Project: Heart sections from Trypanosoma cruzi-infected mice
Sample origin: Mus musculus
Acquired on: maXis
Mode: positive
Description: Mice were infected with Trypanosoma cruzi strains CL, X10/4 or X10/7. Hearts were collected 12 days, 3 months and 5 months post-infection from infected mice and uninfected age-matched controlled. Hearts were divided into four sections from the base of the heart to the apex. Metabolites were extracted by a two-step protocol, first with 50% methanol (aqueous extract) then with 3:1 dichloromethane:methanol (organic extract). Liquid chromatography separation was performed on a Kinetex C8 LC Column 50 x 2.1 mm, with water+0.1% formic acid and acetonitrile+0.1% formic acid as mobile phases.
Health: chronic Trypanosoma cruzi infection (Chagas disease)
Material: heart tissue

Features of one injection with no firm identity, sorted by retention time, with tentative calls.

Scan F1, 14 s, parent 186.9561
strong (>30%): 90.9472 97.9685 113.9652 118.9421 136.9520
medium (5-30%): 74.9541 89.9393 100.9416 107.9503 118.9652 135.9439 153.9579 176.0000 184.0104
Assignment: Reads as inorganic or metal-containing ion.

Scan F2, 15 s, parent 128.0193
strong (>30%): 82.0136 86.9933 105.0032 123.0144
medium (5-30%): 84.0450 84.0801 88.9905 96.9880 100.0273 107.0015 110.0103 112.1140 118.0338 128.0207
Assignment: Likely magnesium adduct ion: MgC3H6NO3+.

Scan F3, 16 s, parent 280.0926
strong (>30%): 86.0959 [C5H12N+] 90.0541 [C3H8NO2+] 104.1090 132.0769 221.0193 [C5H11NaO6P+ (C3H9N lost)] 280.0918 [C8H20NNaO6P+ (precursor)]
medium (5-30%): 128.0684 [C4H11NNaO2+] 131.0855 136.0510 [C8H8O2+•] 148.0038 154.0224 154.0569 203.0550 223.0249
Assignment: Ion formula C8H20NNaO6P+; adduct and structure open.

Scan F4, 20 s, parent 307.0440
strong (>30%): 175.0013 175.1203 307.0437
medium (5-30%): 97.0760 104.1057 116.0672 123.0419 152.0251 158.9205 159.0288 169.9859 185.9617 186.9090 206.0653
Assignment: Precursor loses C5H8O4 to 175.0013. Low-mass fragments fit 97.0760 C5H9N2+. Formula: undetermined. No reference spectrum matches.

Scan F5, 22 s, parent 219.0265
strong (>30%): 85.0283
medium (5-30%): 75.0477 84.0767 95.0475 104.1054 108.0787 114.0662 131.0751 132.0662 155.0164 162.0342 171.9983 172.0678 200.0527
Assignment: Low-mass fragments fit 85.0283 C4H5O2+. Formula: undetermined. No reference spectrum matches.

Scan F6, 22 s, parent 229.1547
strong (>30%): 142.0865 [C7H12NO2+ (C4H9NO lost)] 229.1545 [C11H21N2O3+ (precursor)]
medium (5-30%): 96.0806 [C6H10N+] 114.0560 114.0909 [C6H12NO+]
weak (<5%): 84.0792 86.0952 97.0878 98.0598 116.0705 124.0751 [C7H10NO+] 136.0473 143.0920 156.9717
Assignment: Tentatively Tmap, CC(C(=O)N1CCCC1C(=O)[O-])[N+](C)(C)C (C11H21N2O3, [M]+).
Possible structures (probability): Tmap, CC(C(=O)N1CCCC1C(=O)[O-])[N+](C)(C)C as [M]+ 67%; C[N+](C)(C)CCC(=O)N1CCCC1C(=O)O as [M]+ (in silico) 3%; something else 30%

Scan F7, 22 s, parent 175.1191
strong (>30%): 116.0691 130.0967 [C5H12N3O+ (CH3NO lost)] 175.1193 [C6H15N4O2+ (precursor)]
medium (5-30%): 88.0767 98.0655 100.0221 103.0234 113.9968 117.0560 121.0362 131.0948 142.0522 148.9587 158.0910
Assignment: [M+H]+ of C6H14N4O2; a weak lead is Arginine, NC(N)=NCCCC(N)C(=O)O or something close to it. Likely class: Carboxylic acids and derivatives.
Possible structures for C6H14N4O2 [M+H]+ (probability): Arginine, NC(N)=NCCCC(N)C(=O)O 43%; something else 57%

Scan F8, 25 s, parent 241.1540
strong (>30%): 241.1539 [C12H21N2O3+ (precursor)]
medium (5-30%): 84.0809 [C5H10N+] 128.1066 [C7H14NO+] 196.0972 [C10H14NO3+ (C2H7N lost)]
weak (<5%): 86.0601 [C4H8NO+] 98.0966 [C6H12N+] 104.1067 [C5H14NO+] 112.0497 114.8949 116.1061 [C6H14NO+] 156.9740 167.9928 168.0981 197.1020
Assignment: Tentative composition C12H21N2O3+.

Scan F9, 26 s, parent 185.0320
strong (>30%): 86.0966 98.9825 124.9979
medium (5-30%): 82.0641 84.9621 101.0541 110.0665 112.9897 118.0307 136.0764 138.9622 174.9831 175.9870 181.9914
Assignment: Tentative composition C5H10KN2O3+. Another ion of the same compound would help confirm this. Some main peaks are unassigned, so the spectrum may be mixed.

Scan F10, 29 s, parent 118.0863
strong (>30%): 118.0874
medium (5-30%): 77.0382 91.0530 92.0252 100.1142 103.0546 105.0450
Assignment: Ion formula C5H12NO2+; adduct and structure open. This scan alone may not settle the call.

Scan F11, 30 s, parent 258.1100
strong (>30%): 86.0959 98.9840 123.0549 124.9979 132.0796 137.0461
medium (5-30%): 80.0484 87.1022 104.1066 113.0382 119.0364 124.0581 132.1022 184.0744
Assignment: Ion formula C8H21NO6P+; adduct and structure open. This scan alone may not settle the call.

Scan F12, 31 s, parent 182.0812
strong (>30%): 91.0538 [C7H7+ benzyl/tropylium] 95.0489 [C6H7O+ (C3H5NO2 lost)] 119.0491 [C8H7O+ (CH5NO2 lost)] 136.0761 [C8H10NO+ tyrosine immonium]
medium (5-30%): 92.0576 98.9870 105.0443 107.0481 108.0120 113.9642 117.0336 [C8H5O+ (CH7NO2 lost)] 123.0463 135.9634 165.0502
Assignment: [M+H]+ of C9H11NO3, probably Tyrosine, NC(Cc1ccc(O)cc1)C(=O)O. Likely class: Carboxylic acids and derivatives. This scan alone may not settle the call.
Possible structures for C9H11NO3 [M+H]+ (probability): Tyrosine, NC(Cc1ccc(O)cc1)C(=O)O 83%; something else 17%

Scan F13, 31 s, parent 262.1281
strong (>30%): 85.0278 [C4H5O2+] 137.0450 [C4H9O5+]
medium (5-30%): 84.0798 [C5H10N+] 90.0534 132.0746 133.0797 138.0474 262.1262 [C11H20NO6+ (precursor)]
weak (<5%): 86.0710 123.0497 130.0812 185.0482 190.9650 199.9692
Assignment: Tentative composition C11H20NO6+.

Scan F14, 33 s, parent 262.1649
strong (>30%): 85.0281 [C4H5O2+] 137.0471 [C7H7NO2+•]
medium (5-30%): 77.0413 79.0567 97.0158 110.0361 132.0769 181.9862 224.1156 262.1668 [C12H24NO5+ (precursor)]
weak (<5%): 90.0545 [C3H8NO2+] 131.0333 [C5H7O4+] 190.0656 203.0954
Assignment: Ion C12H24NO5+, likely [M+H]+ of C12H23NO5; structure open. This scan alone may not settle the call.

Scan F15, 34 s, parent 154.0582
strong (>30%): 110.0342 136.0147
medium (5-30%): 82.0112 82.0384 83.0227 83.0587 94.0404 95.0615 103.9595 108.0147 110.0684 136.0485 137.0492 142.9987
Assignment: Tentative composition C4H9N3NaO2+. This scan alone may not settle the call.
